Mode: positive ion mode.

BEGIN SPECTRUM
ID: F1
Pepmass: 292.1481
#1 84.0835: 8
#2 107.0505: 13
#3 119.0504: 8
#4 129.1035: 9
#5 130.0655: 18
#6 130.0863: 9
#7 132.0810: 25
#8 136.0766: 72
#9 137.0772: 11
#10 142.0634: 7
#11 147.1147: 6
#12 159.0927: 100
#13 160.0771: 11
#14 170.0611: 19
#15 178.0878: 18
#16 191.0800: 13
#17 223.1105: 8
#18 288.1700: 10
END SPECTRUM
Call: Fragments with one fitting formula: 159.0927 C10H11N2+, 136.0766 C8H10NO+, 132.0810 C9H10N+, 130.0655 C9H8N+. Tentative formulas, best first: C15H22N3OS+ (score 0.12, explains 41%). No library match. Eluted at 3.1 min.

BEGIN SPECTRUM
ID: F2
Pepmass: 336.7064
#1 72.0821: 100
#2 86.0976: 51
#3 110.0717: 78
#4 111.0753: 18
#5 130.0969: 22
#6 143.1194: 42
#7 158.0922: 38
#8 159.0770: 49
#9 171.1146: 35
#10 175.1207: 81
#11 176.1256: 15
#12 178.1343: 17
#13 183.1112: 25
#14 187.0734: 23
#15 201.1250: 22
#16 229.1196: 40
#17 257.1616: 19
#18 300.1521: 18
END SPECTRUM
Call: Fragments with one fitting formula: 110.0717 C5H8N3+. No formula scored well. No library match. Eluted at 3.1 min.

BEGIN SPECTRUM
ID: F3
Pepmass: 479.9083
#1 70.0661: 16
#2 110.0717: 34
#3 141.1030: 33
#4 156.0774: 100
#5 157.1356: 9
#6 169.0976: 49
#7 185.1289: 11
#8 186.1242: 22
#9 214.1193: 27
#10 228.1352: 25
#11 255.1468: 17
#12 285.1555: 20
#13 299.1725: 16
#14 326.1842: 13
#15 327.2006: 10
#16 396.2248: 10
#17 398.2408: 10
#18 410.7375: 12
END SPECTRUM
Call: Fragments with one fitting formula: 169.0976 C8H13N2O2+, 156.0774 C6H10N3O2+, 141.1030 C7H13N2O+, 110.0717 C5H8N3+, 70.0661 C4H8N+. No formula scored well. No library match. Eluted at 3.5 min.

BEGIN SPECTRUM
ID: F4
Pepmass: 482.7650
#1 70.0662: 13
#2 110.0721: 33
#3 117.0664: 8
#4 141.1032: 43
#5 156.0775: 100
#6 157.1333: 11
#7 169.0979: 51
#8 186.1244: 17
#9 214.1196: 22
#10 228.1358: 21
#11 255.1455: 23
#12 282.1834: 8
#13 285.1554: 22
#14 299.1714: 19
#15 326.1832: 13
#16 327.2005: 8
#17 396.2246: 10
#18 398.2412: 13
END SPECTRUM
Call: Fragments with one fitting formula: 169.0979 C8H13N2O2+, 156.0775 C6H10N3O2+, 141.1032 C7H13N2O+, 117.0664 C4H9N2O2+. No formula scored well. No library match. Eluted at 3.5 min.

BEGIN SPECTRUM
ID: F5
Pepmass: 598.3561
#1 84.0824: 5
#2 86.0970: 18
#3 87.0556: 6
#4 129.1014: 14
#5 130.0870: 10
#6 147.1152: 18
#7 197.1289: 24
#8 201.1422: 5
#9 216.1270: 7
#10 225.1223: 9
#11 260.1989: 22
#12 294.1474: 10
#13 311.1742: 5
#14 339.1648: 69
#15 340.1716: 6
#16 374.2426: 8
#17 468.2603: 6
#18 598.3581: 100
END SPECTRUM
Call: Fragments with one fitting formula: 130.0870 C6H12NO2+, 87.0556 C3H7N2O+, 86.0970 C5H12N+. No formula scored well. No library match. Eluted at 3.7 min.

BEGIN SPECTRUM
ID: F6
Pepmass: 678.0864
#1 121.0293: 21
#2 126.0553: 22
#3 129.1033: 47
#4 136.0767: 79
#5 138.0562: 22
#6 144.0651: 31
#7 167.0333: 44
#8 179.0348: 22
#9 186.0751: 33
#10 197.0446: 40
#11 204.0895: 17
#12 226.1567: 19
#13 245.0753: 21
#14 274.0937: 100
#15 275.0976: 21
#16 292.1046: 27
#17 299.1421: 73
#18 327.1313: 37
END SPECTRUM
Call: Fragments with one fitting formula: 136.0767 C8H10NO+, 129.1033 C6H13N2O+, 126.0553 C6H8NO2+. No formula scored well. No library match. Eluted at 3.8 min.

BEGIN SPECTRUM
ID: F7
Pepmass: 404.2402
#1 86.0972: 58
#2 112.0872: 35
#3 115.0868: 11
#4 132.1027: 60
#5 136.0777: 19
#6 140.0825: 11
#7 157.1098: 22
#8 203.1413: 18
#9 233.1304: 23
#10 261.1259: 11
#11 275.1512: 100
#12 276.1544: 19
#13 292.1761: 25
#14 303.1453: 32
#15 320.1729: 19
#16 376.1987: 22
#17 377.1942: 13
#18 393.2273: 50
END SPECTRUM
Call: Fragments with one fitting formula: 140.0825 C6H10N3O+, 132.1027 C6H14NO2+, 115.0868 C5H11N2O+, 112.0872 C5H10N3+, 86.0972 C5H12N+. Tentative formulas, best first: C18H34N3O7+ (score 0.14, explains 61%). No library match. Eluted at 3.9 min.

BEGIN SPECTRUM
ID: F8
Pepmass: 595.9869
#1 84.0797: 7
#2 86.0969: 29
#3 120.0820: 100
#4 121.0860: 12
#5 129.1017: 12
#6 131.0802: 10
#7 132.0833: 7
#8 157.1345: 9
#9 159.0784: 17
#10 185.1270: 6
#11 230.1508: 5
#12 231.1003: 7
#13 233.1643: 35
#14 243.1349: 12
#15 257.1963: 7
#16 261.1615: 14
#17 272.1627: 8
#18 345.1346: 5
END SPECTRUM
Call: Fragments with one fitting formula: 157.1345 C8H17N2O+, 86.0969 C5H12N+. No formula scored well. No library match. Eluted at 4.2 min.

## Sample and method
Source: Homo sapiens
Mass spectrometer: maXis
This injection: extract: ethanol-water (9:1); material: blood plasma; clinical group: healthy; method: C18 reverse phase, positive ESI, Bruker maXis Impact HD
Study: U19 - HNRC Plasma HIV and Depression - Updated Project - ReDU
Tags: HNRC, Plasma, HIV, Depression
